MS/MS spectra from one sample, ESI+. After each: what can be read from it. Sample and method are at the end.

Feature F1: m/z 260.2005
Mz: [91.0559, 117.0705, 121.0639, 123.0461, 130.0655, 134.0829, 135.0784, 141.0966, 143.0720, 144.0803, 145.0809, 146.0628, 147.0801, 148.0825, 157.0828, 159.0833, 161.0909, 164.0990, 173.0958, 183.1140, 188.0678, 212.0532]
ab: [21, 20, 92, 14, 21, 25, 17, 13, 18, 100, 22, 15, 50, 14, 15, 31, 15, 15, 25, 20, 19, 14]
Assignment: The ion is C17H26NO+. Some main peaks are unassigned, so the spectrum may be mixed. tR 264 s.

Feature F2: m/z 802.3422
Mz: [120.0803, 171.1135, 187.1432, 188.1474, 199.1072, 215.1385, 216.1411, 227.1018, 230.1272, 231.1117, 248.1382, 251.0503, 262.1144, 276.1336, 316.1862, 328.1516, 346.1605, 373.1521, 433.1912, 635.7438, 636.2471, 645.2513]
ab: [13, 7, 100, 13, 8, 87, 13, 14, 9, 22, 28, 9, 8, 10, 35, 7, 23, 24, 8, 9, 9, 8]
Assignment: Fragments with one fitting formula: 120.0803 C8H10N+. Formula: undetermined. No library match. tR 265 s.

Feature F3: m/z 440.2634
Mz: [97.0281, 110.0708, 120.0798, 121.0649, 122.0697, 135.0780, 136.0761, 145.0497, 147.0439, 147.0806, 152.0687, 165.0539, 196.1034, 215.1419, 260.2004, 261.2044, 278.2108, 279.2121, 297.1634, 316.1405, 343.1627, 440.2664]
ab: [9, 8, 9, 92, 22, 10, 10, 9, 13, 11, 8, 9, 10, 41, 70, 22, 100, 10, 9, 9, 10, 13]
ion: ["C5H5O2+", null, "C8H10N+", "C8H9O+", null, null, "C8H10NO+", "C6H9O4+", "C9H7O2+", "C10H11O+", null, "C9H9O3+", null, "C15H19O+", "C17H26NO+", null, "C17H28NO2+", null, null, null, null, "C23H38NO7+ precursor"]
Assignment: Tentative composition C23H38NO7+. tR 265 s.

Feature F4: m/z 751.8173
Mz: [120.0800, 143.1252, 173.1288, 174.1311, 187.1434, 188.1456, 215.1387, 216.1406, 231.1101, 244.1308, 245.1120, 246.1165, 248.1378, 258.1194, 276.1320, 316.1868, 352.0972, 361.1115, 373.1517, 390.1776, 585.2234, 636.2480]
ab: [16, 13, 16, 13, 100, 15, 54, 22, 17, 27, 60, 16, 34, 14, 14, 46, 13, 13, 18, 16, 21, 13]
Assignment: Fragments with one fitting formula: 120.0800 C8H10N+. Possible markers: 120.0800 (phenylalanine immonium). Formula: undetermined. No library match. tR 266 s.

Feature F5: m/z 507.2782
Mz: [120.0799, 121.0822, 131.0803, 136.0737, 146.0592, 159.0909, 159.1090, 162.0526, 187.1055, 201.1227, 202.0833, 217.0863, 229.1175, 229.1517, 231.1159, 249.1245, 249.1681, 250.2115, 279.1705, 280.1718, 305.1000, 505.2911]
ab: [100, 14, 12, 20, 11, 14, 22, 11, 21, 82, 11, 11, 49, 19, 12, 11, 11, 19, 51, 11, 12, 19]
ion: ["C8H10N+", null, "C5H11N2O2+", null, "C9H8NO+", "C10H11N2+", null, null, null, "C9H17N2O3+", null, "C13H13O3+", "C10H17N2O4+", null, "C18H15+", "C16H15N3+•", "C12H25O5+", "C11H28N3O3+", "C15H23N2O3+", null, "C16H17O6+", null]
Assignment: Tentative composition C25H39N4O7+. tR 268 s.
Structure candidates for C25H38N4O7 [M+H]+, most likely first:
0.21 CC(C)CC(NC(=O)C(NC(=O)C(N)CCC(=O)O)C(C)C)C(=O)NC(Cc1ccccc1)C(=O)O
0.03 CC(C)CC(NC(=O)C(Cc1ccccc1)NC(=O)C(NC(=O)C(N)CCC(=O)O)C(C)C)C(=O)O (in silico)
0.76 something else

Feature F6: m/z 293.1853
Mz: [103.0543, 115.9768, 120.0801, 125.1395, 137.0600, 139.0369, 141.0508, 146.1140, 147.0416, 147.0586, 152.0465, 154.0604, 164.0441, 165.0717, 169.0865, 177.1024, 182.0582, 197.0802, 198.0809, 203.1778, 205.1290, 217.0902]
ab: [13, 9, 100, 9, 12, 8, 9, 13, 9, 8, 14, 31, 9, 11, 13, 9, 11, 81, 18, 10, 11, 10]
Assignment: C16H25N2O3+; most likely C16H24N2O3 as [M+H]+. No structure assigned. Some main peaks are unassigned, so the spectrum may be mixed. tR 270 s.

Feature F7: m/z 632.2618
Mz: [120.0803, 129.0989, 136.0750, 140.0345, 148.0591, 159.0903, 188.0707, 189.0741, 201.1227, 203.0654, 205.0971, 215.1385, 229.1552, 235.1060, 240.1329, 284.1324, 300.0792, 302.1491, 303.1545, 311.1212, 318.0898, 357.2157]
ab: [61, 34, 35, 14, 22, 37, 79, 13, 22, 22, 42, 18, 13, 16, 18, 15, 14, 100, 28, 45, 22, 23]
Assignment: Fragments with one fitting formula: 140.0345 C6H6NO3+, 120.0803 C8H10N+. Possible markers: 120.0803 (phenylalanine immonium). Formula: undetermined. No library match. tR 271 s.

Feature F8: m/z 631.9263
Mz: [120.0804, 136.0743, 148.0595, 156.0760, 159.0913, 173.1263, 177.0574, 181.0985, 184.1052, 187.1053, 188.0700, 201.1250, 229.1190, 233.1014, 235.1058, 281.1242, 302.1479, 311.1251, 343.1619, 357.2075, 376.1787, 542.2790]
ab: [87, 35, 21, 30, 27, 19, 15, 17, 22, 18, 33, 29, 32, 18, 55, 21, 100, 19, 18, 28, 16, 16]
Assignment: Fragments with one fitting formula: 159.0913 C10H11N2+, 120.0804 C8H10N+. Possible markers: 159.0913 (tryptophan immonium), 120.0804 (phenylalanine immonium). Formula: undetermined. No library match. tR 273 s.

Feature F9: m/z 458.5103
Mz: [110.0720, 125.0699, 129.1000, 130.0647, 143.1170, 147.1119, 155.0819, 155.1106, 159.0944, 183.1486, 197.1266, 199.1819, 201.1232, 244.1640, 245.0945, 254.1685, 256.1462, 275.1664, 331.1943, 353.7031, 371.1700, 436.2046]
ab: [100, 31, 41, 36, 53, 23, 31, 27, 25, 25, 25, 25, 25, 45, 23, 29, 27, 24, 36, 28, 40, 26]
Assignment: Fragments with one fitting formula: 147.1119 C6H15N2O2+, 130.0647 C9H8N+. Possible markers: 130.0647 (indole methylene). Formula: undetermined. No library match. tR 274 s.

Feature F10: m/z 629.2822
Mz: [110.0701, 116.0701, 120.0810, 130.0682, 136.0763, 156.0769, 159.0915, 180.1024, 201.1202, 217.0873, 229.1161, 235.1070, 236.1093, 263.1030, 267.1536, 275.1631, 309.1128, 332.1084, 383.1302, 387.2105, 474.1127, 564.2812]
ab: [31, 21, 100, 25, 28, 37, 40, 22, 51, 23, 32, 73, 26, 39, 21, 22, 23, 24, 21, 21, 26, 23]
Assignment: Fragments with one fitting formula: 136.0763 C8H10NO+, 120.0810 C8H10N+, 116.0701 C5H10NO2+. Possible markers: 136.0763 (tyrosine immonium), 120.0810 (phenylalanine immonium). Formula: undetermined. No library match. tR 275 s.

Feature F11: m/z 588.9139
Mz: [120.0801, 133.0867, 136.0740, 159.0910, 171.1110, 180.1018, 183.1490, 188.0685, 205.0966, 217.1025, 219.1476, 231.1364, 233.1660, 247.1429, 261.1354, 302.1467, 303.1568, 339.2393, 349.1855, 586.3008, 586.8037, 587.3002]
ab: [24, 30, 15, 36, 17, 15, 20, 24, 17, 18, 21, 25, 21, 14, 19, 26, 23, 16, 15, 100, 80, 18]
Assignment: Fragments with one fitting formula: 159.0910 C10H11N2+, 120.0801 C8H10N+. Possible markers: 159.0910 (tryptophan immonium), 120.0801 (phenylalanine immonium). Formula: undetermined. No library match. tR 283 s.

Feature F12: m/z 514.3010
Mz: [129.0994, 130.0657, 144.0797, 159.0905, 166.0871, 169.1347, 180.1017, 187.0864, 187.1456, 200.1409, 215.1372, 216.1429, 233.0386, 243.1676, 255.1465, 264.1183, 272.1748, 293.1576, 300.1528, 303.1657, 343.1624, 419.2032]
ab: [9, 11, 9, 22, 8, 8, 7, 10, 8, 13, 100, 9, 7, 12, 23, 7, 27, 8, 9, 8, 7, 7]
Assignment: Fragments with one fitting formula: 159.0905 C10H11N2+, 144.0797 C10H10N+, 130.0657 C9H8N+. Possible markers: 159.0905 (tryptophan immonium). Formula: undetermined. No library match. tR 283 s.

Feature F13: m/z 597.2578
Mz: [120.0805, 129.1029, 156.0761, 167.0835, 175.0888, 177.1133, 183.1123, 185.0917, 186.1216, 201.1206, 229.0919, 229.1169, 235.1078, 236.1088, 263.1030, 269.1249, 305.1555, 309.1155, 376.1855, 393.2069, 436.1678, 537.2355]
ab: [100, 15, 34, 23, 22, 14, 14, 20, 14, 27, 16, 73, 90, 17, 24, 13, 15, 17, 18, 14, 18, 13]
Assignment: Precursor loses C2H4O2 to 537.2355. Fragments with one fitting formula: 129.1029 C6H13N2O+, 120.0805 C8H10N+. Possible markers: 120.0805 (phenylalanine immonium). Formula: undetermined. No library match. tR 287 s.

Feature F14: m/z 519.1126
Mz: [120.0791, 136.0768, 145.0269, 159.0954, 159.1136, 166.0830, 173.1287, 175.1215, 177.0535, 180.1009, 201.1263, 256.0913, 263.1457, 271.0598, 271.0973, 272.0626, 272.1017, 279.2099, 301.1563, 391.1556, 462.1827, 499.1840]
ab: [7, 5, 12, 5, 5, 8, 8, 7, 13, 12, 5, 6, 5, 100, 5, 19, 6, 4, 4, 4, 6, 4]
ion: [null, null, "C9H5O2+", null, null, null, null, null, "C10H9O3+", null, "C14H17O+", null, null, "C15H11O5+", "C16H15O4+", null, null, null, null, null, null, null]
Assignment: Tentative composition C24H23O13+. tR 289 s.

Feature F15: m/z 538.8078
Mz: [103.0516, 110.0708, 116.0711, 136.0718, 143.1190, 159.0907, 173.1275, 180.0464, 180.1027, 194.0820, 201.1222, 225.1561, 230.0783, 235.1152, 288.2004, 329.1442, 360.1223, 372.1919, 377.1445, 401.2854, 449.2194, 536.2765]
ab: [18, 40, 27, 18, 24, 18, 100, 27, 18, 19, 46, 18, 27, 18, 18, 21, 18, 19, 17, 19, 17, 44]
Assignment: Fragments with one fitting formula: 159.0907 C10H11N2+, 116.0711 C5H10NO2+. Possible markers: 159.0907 (tryptophan immonium). Formula: undetermined. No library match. tR 292 s.

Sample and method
Listed for the study as a whole: Homo sapiens, Rattus norvegicus
Mass spectrometer: maXis
Preparation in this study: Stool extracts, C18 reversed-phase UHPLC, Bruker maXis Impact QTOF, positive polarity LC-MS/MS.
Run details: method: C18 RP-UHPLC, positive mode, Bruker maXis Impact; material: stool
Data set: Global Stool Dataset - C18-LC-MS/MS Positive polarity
